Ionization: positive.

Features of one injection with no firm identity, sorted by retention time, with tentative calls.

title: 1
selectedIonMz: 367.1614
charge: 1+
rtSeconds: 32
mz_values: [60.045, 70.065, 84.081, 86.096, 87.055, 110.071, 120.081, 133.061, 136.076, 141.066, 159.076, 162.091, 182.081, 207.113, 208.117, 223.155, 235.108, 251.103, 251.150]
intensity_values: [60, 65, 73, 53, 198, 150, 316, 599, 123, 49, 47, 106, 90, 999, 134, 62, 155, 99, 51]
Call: [M+H]+ of C16H22N4O6; a weak lead is Ser-Phe-Asn, NC(=O)CC(NC(=O)C(Cc1ccccc1)NC(=O)C(N)CO)C(=O)O or something close to it. Likely class: Polypeptides.
Ranked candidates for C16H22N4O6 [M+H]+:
0.55 Ser-Phe-Asn, NC(=O)CC(NC(=O)C(Cc1ccccc1)NC(=O)C(N)CO)C(=O)O
0.45 none of these
Assigned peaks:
60.045 C2H6NO+
70.065 C4H8N+
84.081 C5H10N+
86.096 C5H12N+
87.055 C3H7N2O+
110.071 C5H8N3+
120.081 C8H10N+
133.061 C4H9N2O3+
136.076 C8H10NO+
141.066 C6H9N2O2+
159.076 C6H11N2O3+
162.091 C10H12NO+
182.081 C9H12NO3+ (loss of C7H11N3O3)
207.113 C11H15N2O2+ (loss of C5H8N2O4)
235.108 C12H15N2O3+ (loss of C4H8N2O3)
251.103 C12H15N2O4+ (loss of C4H8N2O2)

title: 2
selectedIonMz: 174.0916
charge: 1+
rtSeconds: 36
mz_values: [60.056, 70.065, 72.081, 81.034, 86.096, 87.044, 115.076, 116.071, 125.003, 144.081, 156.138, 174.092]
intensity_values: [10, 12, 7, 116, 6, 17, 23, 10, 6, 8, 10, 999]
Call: Best ion formula, uncertain: C11H12NO+.
Assigned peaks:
70.065 C4H8N+ (loss of C7H4O)
81.034 C5H5O+ (loss of C6H7N)
144.081 C10H10N+ (loss of CH2O)
174.092 C11H12NO+ precursor

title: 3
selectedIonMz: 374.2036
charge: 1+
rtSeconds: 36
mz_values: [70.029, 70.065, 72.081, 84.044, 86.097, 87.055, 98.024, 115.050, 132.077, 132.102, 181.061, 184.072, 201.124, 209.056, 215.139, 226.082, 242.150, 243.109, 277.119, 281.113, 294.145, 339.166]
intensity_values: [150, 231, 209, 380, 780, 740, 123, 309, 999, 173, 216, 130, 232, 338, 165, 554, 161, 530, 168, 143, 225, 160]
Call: [M+H]+ of C15H27N5O6; a weak lead is Asn-Gln-Ile, CCC(C)C(NC(=O)C(CCC(N)=O)NC(=O)C(N)CC(N)=O)C(=O)O or something close to it. Likely class: Polypeptides.
Ranked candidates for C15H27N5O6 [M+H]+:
0.20 Asn-Gln-Ile, CCC(C)C(NC(=O)C(CCC(N)=O)NC(=O)C(N)CC(N)=O)C(=O)O
0.11 Asn-Gln-Leu, CC(C)CC(NC(=O)C(CCC(N)=O)NC(=O)C(N)CC(N)=O)C(=O)O
0.69 none of these
Assigned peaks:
70.029 C3H4NO+
70.065 C4H8N+
72.081 C4H10N+
84.044 C4H6NO+
86.097 C5H12N+
87.055 C3H7N2O+
98.024 C4H4NO2+
115.050 C4H7N2O2+
132.077 C4H10N3O2+
132.102 C6H14NO2+
181.061 C8H9N2O3+ (loss of C7H19N3O3)
184.072 C7H10N3O3+ (loss of C8H18N2O3)
201.124 C9H17N2O3+ (loss of C6H11N3O3)
215.139 C10H19N2O3+ (loss of C5H9N3O3)
226.082 C9H12N3O4+ (loss of C6H16N2O2)
242.150 C11H20N3O3+ (loss of C4H8N2O3)
243.109 C9H15N4O4+ (loss of C6H13NO2)
277.119 C14H17N2O4+ (loss of CH11N3O2)
281.113 C13H17N2O5+ (loss of C2H11N3O)
294.145 C14H20N3O4+ (loss of CH8N2O2)
339.166 C15H23N4O5+ (loss of H2O + NH3)

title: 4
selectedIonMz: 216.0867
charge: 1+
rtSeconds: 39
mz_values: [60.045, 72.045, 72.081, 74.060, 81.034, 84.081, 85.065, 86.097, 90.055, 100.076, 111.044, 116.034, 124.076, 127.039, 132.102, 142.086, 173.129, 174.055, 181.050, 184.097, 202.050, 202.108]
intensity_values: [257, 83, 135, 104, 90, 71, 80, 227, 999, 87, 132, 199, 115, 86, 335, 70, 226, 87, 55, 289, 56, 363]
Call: Best ion formula, uncertain: C9H14NO5+.
Assigned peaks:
60.045 C2H6NO+ (loss of C7H8O4)
72.045 C3H6NO+ (loss of C6H8O4)
72.081 C4H10N+ (loss of C5H4O5)
74.060 C3H8NO+ (loss of C6H6O4)
81.034 C5H5O+ (loss of C4H9NO4)
84.081 C5H10N+ (loss of C4H4O5)
85.065 C5H9O+ (loss of C4H5NO4)
86.097 C5H12N+ (loss of C4H2O5)
90.055 C3H8NO2+ (loss of C6H6O3)
100.076 C5H10NO+ (loss of C4H4O4)
111.044 C6H7O2+ (loss of C3H7NO3)
116.034 C4H6NO3+ (loss of C5H8O2)
124.076 C7H10NO+ (loss of C2H4O4)
127.039 C6H7O3+ (loss of C3H7NO2)
132.102 C6H14NO2+ (loss of C3O3)
142.086 C7H12NO2+ (loss of C2H2O3)
181.050 C9H9O4+ (loss of H2O + NH3)

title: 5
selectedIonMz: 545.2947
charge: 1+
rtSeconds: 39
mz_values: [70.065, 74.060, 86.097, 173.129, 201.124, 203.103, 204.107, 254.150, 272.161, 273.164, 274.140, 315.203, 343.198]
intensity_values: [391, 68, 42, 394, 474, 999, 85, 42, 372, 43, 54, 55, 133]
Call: Likely formula C23H40N6O9 ([M+H]+, ion C23H41N6O9+). Likely class: Polypeptides.
Ranked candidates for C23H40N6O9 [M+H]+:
0.46 CC(NC(=O)C(NC(=O)C(N)C(C)O)C(C)C)C(=O)NC(C)C(=O)N1CCCC1C(=O)NC(CO)C(=O)O
0.54 none of these
Assigned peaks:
70.065 C4H8N+
74.060 C3H8NO+
86.097 C5H12N+
173.129 C8H17N2O2+
201.124 C9H17N2O3+
203.103 C8H15N2O4+
254.150 C12H20N3O3+
272.161 C12H22N3O4+
274.140 C11H20N3O5+
315.203 C14H27N4O4+
343.198 C15H27N4O5+

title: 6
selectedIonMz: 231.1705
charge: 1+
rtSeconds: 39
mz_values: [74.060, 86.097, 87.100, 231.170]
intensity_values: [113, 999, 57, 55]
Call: [M+H]+ of C11H22N2O3; a weak lead is H-Ile-Val-OH, CCC(C)C(N)C(=O)NC(C(=O)O)C(C)C or something close to it. Likely class: Carboxylic acids and derivatives.
Ranked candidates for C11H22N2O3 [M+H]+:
0.52 H-Ile-Val-OH, CCC(C)C(N)C(=O)NC(C(=O)O)C(C)C
0.06 Leucylvaline, CC(C)CC(N)C(=O)NC(C(=O)O)C(C)C
0.42 none of these
Assigned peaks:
74.060 C3H8NO+ (loss of C8H15NO2)
86.097 C5H12N+ (loss of C6H11NO3)
231.170 C11H23N2O3+ precursor

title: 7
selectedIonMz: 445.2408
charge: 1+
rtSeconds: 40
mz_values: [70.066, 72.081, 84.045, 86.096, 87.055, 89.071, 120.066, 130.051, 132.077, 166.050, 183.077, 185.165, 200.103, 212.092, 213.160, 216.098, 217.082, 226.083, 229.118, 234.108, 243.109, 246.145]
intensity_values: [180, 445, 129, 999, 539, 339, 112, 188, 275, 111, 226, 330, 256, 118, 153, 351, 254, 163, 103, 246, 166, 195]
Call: Likely formula C18H32N6O7 ([M+H]+, ion C18H33N6O7+). This scan alone may not settle the call.
Assigned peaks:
70.066 C4H8N+
72.081 C4H10N+
84.045 C4H6NO+
86.096 C5H12N+
87.055 C3H7N2O+
89.071 C3H9N2O+
120.066 C4H10NO3+
130.051 C5H8NO3+
132.077 C4H10N3O2+
166.050 C8H8NO3+
183.077 C8H11N2O3+
185.165 C10H21N2O+
200.103 C8H14N3O3+
213.160 C11H21N2O2+
216.098 C8H14N3O4+
217.082 C8H13N2O5+
226.083 C9H12N3O4+
229.118 C10H17N2O4+
234.108 C8H16N3O5+
243.109 C9H15N4O4+
246.145 C10H20N3O4+ (loss of C8H13N3O3)

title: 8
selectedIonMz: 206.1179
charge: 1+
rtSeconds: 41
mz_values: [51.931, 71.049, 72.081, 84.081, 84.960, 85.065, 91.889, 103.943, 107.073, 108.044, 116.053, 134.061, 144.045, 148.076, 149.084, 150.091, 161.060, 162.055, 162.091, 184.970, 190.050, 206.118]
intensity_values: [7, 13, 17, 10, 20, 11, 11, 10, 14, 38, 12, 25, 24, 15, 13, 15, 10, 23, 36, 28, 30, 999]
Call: Likely formula C12H15NO2 ([M+H]+, ion C12H16NO2+).
Assigned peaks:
71.049 C4H7O+ (loss of C8H9NO)
72.081 C4H10N+ (loss of C8H6O2)
84.081 C5H10N+ (loss of C7H6O2)
85.065 C5H9O+ (loss of C7H7NO)
107.073 C7H9N+•
108.044 C6H6NO+ (loss of C6H10O)
134.061 C8H8NO+ (loss of C4H8O)
144.045 C9H6NO+ (loss of C3H10O)
148.076 C9H10NO+ (loss of C3H6O)
149.084 C9H11NO+•
150.091 C9H12NO+ (loss of C3H4O)
161.060 C10H9O2+ (loss of C2H7N)
162.055 C9H8NO2+ (loss of C3H8)
162.091 C10H12NO+ (loss of C2H4O)
206.118 C12H16NO2+ precursor

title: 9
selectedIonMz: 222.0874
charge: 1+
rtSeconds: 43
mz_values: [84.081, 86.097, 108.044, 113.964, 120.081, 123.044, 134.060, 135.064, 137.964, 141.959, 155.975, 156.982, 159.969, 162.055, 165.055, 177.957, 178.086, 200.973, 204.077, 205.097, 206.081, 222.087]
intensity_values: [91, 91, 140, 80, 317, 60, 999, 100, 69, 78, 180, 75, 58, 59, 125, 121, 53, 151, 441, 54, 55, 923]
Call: Best ion formula, uncertain: C10H12N3O3+.
Assigned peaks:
108.044 C6H6NO+ (loss of C4H6N2O2)
120.081 C8H10N+ (loss of C2H2N2O3)
123.044 C7H7O2+ (loss of C3H5N3O)
134.060 C8H8NO+ (loss of C2H4N2O2)
162.055 C9H8NO2+ (loss of CH4N2O)
165.055 C9H9O3+ (loss of CH3N3)
204.077 C10H10N3O2+ (loss of H2O)
222.087 C10H12N3O3+ precursor

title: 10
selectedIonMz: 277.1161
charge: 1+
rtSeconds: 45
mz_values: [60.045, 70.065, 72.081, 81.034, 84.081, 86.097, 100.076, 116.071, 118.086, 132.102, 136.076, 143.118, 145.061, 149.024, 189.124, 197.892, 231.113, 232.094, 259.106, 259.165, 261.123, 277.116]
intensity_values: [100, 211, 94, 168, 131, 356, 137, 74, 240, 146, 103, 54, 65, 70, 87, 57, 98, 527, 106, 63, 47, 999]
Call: Best ion formula, uncertain: C12H18N2NaO4+. Another ion of the same compound would help confirm this.
Assigned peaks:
60.045 C2H6NO+
70.065 C4H8N+
72.081 C4H10N+
81.034 C5H5O+ (loss of C7H13N2NaO3)
84.081 C5H10N+ (loss of C7H8NNaO4)
86.097 C5H12N+ (loss of C7H6NNaO4)
100.076 C5H10NO+ (loss of C7H8NNaO3)
116.071 C5H10NO2+ (loss of C7H8NNaO2)
118.086 C5H12NO2+ (loss of C7H6NNaO2)
132.102 C6H14NO2+ (loss of C6H4NNaO2)
136.076 C8H10NO+ (loss of C4H8NNaO3)
143.118 C7H15N2O+ (loss of C5H3NaO3)
145.061 C5H9N2O3+ (loss of C7H9NaO)
149.024 C8H5O3+ (loss of C4H13N2NaO)
189.124 C8H17N2O3+ (loss of C4HNaO)
232.094 C11H15NNaO3+ (loss of CH3NO)
259.106 C12H16N2NaO3+ (loss of H2O)
277.116 C12H18N2NaO4+ precursor

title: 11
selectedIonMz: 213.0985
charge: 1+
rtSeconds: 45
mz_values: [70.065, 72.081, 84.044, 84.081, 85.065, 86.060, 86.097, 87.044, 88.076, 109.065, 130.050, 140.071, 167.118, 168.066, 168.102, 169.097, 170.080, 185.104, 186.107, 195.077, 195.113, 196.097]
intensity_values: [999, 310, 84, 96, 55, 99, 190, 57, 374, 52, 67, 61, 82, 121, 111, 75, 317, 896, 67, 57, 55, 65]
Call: Best ion formula, uncertain: C8H13N4O3+.
Assigned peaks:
70.065 C4H8N+ (loss of C4H5N3O3)
72.081 C4H10N+ (loss of C4H3N3O3)
84.044 C4H6NO+ (loss of C4H7N3O2)
84.081 C5H10N+ (loss of C3H3N3O3)
85.065 C5H9O+ (loss of C3H4N4O2)
86.060 C4H8NO+ (loss of C4H5N3O2)
86.097 C5H12N+ (loss of C3HN3O3)
87.044 C4H7O2+ (loss of C4H6N4O)
88.076 C4H10NO+ (loss of C4H3N3O2)
130.050 C5H8NO3+ (loss of C3H5N3)
140.071 C7H10NO2+ (loss of CH3N3O)
170.080 C6H10N4O2+•
185.104 C7H13N4O2+ (loss of CO)

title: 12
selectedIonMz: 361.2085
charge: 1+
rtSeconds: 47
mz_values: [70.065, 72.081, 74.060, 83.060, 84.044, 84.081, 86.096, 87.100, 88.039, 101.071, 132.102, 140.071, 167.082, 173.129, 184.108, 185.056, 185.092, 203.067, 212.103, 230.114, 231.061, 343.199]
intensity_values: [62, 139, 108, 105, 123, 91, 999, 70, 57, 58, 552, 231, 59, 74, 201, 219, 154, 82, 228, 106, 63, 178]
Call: [M+H]+ of C15H28N4O6; a weak lead is Gln-Thr-Leu, CC(C)CC(NC(=O)C(NC(=O)C(N)CCC(N)=O)C(C)O)C(=O)O or something close to it.
Ranked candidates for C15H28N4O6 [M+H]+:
0.30 Gln-Thr-Leu, CC(C)CC(NC(=O)C(NC(=O)C(N)CCC(N)=O)C(C)O)C(=O)O
0.11 Gln-Thr-Ile, CCC(C)C(NC(=O)C(NC(=O)C(N)CCC(N)=O)C(C)O)C(=O)O
0.59 none of these
Assigned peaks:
70.065 C4H8N+
72.081 C4H10N+
74.060 C3H8NO+
83.060 C4H7N2+
84.044 C4H6NO+
84.081 C5H10N+
86.096 C5H12N+
88.039 C3H6NO2+
101.071 C4H9N2O+
132.102 C6H14NO2+
140.071 C7H10NO2+
167.082 C8H11N2O2+ (loss of C7H18N2O4)
173.129 C8H17N2O2+ (loss of C7H12N2O4)
184.108 C8H14N3O2+ (loss of C7H15NO4)
185.056 C7H9N2O4+ (loss of C8H20N2O2)
185.092 C8H13N2O3+ (loss of C7H16N2O3)
203.067 C7H11N2O5+ (loss of C8H18N2O)
212.103 C9H14N3O3+ (loss of C6H15NO3)
230.114 C9H16N3O4+ (loss of C6H13NO2)
231.061 C8H11N2O6+ (loss of C7H18N2)
343.199 C15H27N4O5+ (loss of H2O)

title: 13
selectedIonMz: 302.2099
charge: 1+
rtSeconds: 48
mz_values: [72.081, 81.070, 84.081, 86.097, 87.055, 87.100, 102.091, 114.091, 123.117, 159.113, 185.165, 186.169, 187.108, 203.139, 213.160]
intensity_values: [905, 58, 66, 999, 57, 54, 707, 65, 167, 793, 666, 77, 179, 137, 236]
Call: Fragments with one fitting formula: 123.117 C9H15+, 114.091 C6H12NO+, 102.091 C5H12NO+, 87.055 C3H7N2O+, 86.097 C5H12N+, 84.081 C5H10N+, 81.070 C6H9+, 72.081 C4H10N+. Possible markers: 86.097 (leucine or isoleucine immonium). No confident formula. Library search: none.

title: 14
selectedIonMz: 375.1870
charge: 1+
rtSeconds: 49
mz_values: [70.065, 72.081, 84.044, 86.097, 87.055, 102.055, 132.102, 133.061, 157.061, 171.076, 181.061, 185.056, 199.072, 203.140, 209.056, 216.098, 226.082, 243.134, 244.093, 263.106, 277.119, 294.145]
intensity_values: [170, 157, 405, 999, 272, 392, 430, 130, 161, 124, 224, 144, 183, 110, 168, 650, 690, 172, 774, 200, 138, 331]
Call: [M+H]+ of C15H26N4O7; a weak lead is Asn-Glu-Ile, CCC(C)C(NC(=O)C(CCC(=O)O)NC(=O)C(N)CC(N)=O)C(=O)O or something close to it.
Ranked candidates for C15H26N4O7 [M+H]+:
0.34 Asn-Glu-Ile, CCC(C)C(NC(=O)C(CCC(=O)O)NC(=O)C(N)CC(N)=O)C(=O)O
0.03 Asn-Glu-Leu, CC(C)CC(NC(=O)C(CCC(=O)O)NC(=O)C(N)CC(N)=O)C(=O)O
0.63 none of these
Assigned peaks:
70.065 C4H8N+
72.081 C4H10N+
84.044 C4H6NO+
86.097 C5H12N+
87.055 C3H7N2O+
102.055 C4H8NO2+
132.102 C6H14NO2+
133.061 C4H9N2O3+
157.061 C6H9N2O3+
171.076 C7H11N2O3+
181.061 C8H9N2O3+ (loss of C7H18N2O4)
185.056 C7H9N2O4+ (loss of C8H18N2O3)
199.072 C8H11N2O4+ (loss of C7H16N2O3)
203.140 C9H19N2O3+ (loss of C6H8N2O4)
216.098 C8H14N3O4+ (loss of C7H13NO3)
226.082 C9H12N3O4+ (loss of C6H15NO3)
243.134 C11H19N2O4+ (loss of C4H8N2O3)
244.093 C9H14N3O5+ (loss of C6H13NO2)
277.119 C14H17N2O4+ (loss of CH10N2O3)
294.145 C14H20N3O4+ (loss of CH7NO3)

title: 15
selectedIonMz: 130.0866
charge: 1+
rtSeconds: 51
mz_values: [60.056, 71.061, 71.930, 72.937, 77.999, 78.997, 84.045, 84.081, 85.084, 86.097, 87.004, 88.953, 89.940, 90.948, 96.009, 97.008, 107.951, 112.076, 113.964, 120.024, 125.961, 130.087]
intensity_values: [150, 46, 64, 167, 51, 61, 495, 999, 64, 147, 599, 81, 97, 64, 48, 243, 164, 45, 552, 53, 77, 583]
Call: Likely formula C6H11NO2 ([M+H]+, ion C6H12NO2+).
Assigned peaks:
84.045 C4H6NO+ (loss of C2H6O)
84.081 C5H10N+ (loss of CH2O2)
86.097 C5H12N+ (loss of CO2)
112.076 C6H10NO+ (loss of H2O)
130.087 C6H12NO2+ precursor
